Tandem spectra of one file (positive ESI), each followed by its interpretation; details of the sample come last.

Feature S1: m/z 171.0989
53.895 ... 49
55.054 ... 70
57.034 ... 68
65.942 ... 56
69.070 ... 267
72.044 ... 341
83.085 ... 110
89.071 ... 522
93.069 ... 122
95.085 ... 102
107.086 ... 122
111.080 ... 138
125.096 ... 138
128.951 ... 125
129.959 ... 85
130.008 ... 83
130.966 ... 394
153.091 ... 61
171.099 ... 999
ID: The ion is C7H16NaO3+. This ion alone may not settle the call. tR 610 s.

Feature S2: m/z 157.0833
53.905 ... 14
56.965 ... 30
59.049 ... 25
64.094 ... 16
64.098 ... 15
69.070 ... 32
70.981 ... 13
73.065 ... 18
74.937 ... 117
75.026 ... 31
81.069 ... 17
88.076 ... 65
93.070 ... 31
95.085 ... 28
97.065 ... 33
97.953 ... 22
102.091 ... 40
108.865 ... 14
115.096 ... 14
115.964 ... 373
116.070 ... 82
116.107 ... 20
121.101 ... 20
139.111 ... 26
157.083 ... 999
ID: Ion formula probably C6H14NaO3+. The call may need more than this one scan. tR 608 s.

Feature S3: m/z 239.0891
59.049 ... 359 (C3H7O+ (C7H9NaO4 lost))
77.038 ... 29
103.075 ... 22
105.033 ... 999 (C7H5O+ (C3H11NaO4 lost))
106.037 ... 24
119.085 ... 30
121.101 ... 23
123.045 ... 21
123.080 ... 22
163.075 ... 720 (C10H11O2+ (H5NaO3 lost))
239.090 ... 199 (C10H16NaO5+ (precursor))
ID: Tentatively Lactone G (AA-DEG), O=C1CCCCC(=O)OCCOCCO1 (C10H16O5, [M+Na]+). This ion alone may not settle the call. Estimated probability 0.55. tR 609 s.

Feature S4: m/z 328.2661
75.026 ... 999 (C3H7S+)
89.041 ... 23
93.036 ... 94 (C3H9OS+)
98.984 ... 471
117.073 ... 116 (C6H13S+)
191.143 ... 22
286.219 ... 141 (C16H32NOS+ (C3H6 lost))
304.231 ... 38
305.893 ... 21
ID: Ion formula probably C19H38NOS+. A better scan would help confirm this. Estimated probability 0.79. tR 604 s.

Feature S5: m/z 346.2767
75.026 ... 999 (C3H7S+)
76.026 ... 24
89.042 ... 47 (C4H9S+)
93.036 ... 91 (C3H9OS+)
107.052 ... 22
117.073 ... 149 (C6H13S+)
230.212 ... 37
242.230 ... 49
260.242 ... 31
286.219 ... 589 (C16H32NOS+ (C3H8O lost))
287.222 ... 49
304.230 ... 271 (C16H34NO2S+ (C3H6 lost))
305.233 ... 33
ID: Ion formula probably C19H40NO2S+. This ion alone may not settle the call. Estimated probability 0.65. tR 602 s.

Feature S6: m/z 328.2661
75.026 ... 999 (C3H7S+)
93.036 ... 49 (C3H9OS+)
98.984 ... 233
117.073 ... 116 (C6H13S+)
286.219 ... 177 (C16H32NOS+ (C3H6 lost))
304.231 ... 78
ID: Ion formula probably C19H38NOS+. A better scan would help confirm this. Estimated probability 0.79. tR 615 s.

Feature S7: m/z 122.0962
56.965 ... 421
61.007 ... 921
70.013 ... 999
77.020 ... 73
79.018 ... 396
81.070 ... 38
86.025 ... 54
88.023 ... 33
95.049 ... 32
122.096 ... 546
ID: Ion formula probably C8H12N+. This ion alone may not settle the call. Much of the strong signal is not assigned to this ion. tR 606 s.

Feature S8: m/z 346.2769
75.026 ... 999 (C3H7S+)
76.026 ... 29
89.042 ... 42 (C4H9S+)
93.037 ... 95 (C3H9OS+)
116.053 ... 21
117.073 ... 151 (C6H13S+)
193.123 ... 21
211.133 ... 29
230.212 ... 31
242.230 ... 44
260.241 ... 22
286.219 ... 600 (C16H32NOS+ (C3H8O lost))
287.222 ... 68
293.212 ... 20
304.230 ... 255 (C16H34NO2S+ (C3H6 lost))
305.232 ... 27
318.248 ... 21
ID: Ion formula probably C19H40NO2S+. This ion alone may not settle the call. Estimated probability 0.71. tR 613 s.

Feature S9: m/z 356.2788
75.026 ... 144
118.078 ... 135 (C9H10+•)
133.101 ... 35
159.080 ... 63 (C11H11O+ (C9H27NO3 lost))
159.117 ... 37
160.125 ... 71
161.096 ... 999 (C11H13O+ (C9H25NO3 lost))
162.099 ... 27
175.112 ... 27
176.119 ... 309 (C12H16O+•)
177.091 ... 400 (C11H13O2+ (C9H25NO2 lost))
178.094 ... 21
196.170 ... 124 (C12H22NO+ (C8H16O3 lost))
249.185 ... 876
250.188 ... 37
ID: Tentatively 1,4-bis(2-tert-butylperoxypropan-2-yl)benzene, CC(C)(C)OOC(C)(C)c1ccc(C(C)(C)OOC(C)(C)C)cc1 (C20H34O4, [M+NH4]+). Estimated probability 0.56. tR 609 s.
Chance of each structure for C20H34O4 [M+NH4]+: 1,4-bis(2-tert-butylperoxypropan-2-yl)benzene, CC(C)(C)OOC(C)(C)c1ccc(C(C)(C)OOC(C)(C)C)cc1 56% | none of these 44%

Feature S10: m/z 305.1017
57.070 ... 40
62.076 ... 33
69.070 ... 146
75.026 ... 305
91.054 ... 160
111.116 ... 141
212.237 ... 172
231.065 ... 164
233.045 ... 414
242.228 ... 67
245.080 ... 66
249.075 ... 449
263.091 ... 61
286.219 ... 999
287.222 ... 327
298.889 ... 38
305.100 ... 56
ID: Likely formula C16H16O6 ([M+H]+, ion C16H17O6+). tR 607 s.

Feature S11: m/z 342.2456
67.054 ... 34
75.026 ... 999 (C3H7S+)
95.086 ... 65 (C7H11+)
105.034 ... 61 (C7H5O+)
109.101 ... 56 (C8H13+)
117.073 ... 167 (C6H13S+)
155.181 ... 38
163.075 ... 67 (C10H11O2+ (C9H25NS lost))
256.209 ... 47 (C15H30NS+ (C4H6O2 lost))
294.339 ... 39
301.142 ... 206
ID: Ion formula probably C19H36NO2S+. A better scan would help confirm this. Estimated probability 0.75. tR 615 s.

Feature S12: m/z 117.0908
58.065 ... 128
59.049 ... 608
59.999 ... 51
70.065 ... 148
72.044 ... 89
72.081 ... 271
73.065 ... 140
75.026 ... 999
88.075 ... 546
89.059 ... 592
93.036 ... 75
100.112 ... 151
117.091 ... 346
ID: The ion at 59.049 would be the monomer if this is a proton-bound dimer. Losses from the precursor: C2H4 to 89.059. Small ions: 89.059 C4H9O2+, 88.075 C4H10NO+, 73.065 C4H9O+, 72.081 C4H10N+, 72.044 C3H6NO+, 70.065 C4H8N+, 59.049 C3H7O+, 58.065 C3H8N+. Possible markers: 89.059 (polyethylene glycol unit). tR 605 s.

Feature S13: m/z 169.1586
55.055 ... 47 (C4H7+ (C7H14O lost))
57.070 ... 120 (C4H9+ (C7H12O lost))
60.896 ... 43
67.054 ... 193 (C5H7+ (C6H14O lost))
69.070 ... 106 (C5H9+ (C6H12O lost))
71.049 ... 424 (C4H7O+ (C7H14 lost))
79.054 ... 54 (C6H7+ (C5H14O lost))
81.070 ... 217 (C6H9+ (C5H12O lost))
85.028 ... 52
87.028 ... 61
89.059 ... 59
93.070 ... 248
95.085 ... 392 (C7H11+ (C4H10O lost))
96.033 ... 239
96.961 ... 294
105.069 ... 53
107.085 ... 218 (C8H11+ (C3H10O lost))
109.065 ... 85
109.101 ... 379 (C8H13+ (C3H8O lost))
111.081 ... 64 (C7H11O+ (C4H10 lost))
113.963 ... 54
123.080 ... 63
123.117 ... 198 (C9H15+ (C2H6O lost))
128.107 ... 401
128.951 ... 762
129.883 ... 51
133.101 ... 98
151.039 ... 83
169.158 ... 999 (C11H21O+ (precursor))
ID: Likely formula C11H20O ([M+H]+, ion C11H21O+). Estimated probability 0.80. tR 608 s.
Chance of each structure for C11H20O [M+H]+: 4,8-Dimethylnona-3,7-dien-2-ol, CC(C)=CCCC(C)=CC(C)O 6% | 2-Methylisoborneol, CC1(O)CC2CCC1(C)C2(C)C 4% | none of these 90%

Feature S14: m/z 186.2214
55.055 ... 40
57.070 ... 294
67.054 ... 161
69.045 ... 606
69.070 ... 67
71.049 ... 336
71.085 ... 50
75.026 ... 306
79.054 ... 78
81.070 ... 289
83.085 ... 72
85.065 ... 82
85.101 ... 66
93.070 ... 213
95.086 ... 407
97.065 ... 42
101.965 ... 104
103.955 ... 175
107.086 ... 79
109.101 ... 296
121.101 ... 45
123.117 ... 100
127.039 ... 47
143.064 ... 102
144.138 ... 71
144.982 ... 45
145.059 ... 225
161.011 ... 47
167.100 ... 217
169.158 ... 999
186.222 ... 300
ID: Ion formula probably C12H28N+. Much of the strong signal is not assigned to this ion. tR 602 s.

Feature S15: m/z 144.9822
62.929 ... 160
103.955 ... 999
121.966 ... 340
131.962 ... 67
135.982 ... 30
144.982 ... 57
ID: Likely inorganic or metal-containing ion. Estimated probability 0.80. tR 610 s.

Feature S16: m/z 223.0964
96.971 ... 31
97.969 ... 90
113.964 ... 212
137.964 ... 118
138.972 ... 36
140.961 ... 65
141.958 ... 262
149.023 ... 999 (C8H5O3+ (C4H10O lost))
150.026 ... 50
155.974 ... 31
159.946 ... 47
177.055 ... 88 (C10H9O3+ (C2H6O lost))
182.962 ... 50
ID: Tentatively Diethyl phthalate, CCOC(=O)c1ccccc1C(=O)OCC (C12H14O4, [M+H]+). Class: Benzene and substituted derivatives. Estimated probability 0.63. tR 614 s.
Chance of each structure for C12H14O4 [M+H]+: Diethyl phthalate, CCOC(=O)c1ccccc1C(=O)OCC 63% | none of these 37%

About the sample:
The study covers: Aspergillaceae sp., Meruliaceae sp.
Mass spectrometer: Q Exactive Plus
Material: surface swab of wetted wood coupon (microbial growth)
Extract: ethanol swab extract
Method: reverse phase LC-MS/MS, Q Exactive Plus
Data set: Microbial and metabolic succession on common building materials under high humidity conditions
